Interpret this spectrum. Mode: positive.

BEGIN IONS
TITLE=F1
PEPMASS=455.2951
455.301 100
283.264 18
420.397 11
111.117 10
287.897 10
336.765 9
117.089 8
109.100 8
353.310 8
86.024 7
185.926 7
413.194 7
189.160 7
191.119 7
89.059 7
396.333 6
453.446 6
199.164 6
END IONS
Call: Low-mass fragments fit 111.117 C8H15+, 109.100 C8H13+, 89.059 C4H9O2+, 86.024 C3H4NO2+. Commonly read as 89.059 (polyethylene glycol unit), though other structures fit. Formula: undetermined. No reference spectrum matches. Retention 451 s.

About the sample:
Organism: Homo sapiens
Instrument: maXis
Study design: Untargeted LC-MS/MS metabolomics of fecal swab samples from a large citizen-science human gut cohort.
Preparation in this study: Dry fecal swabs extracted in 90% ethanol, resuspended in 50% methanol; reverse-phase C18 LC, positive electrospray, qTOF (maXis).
Clinical group: healthy
Material: feces
Extract: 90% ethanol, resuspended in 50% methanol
Title: AmericanGut3K dataset
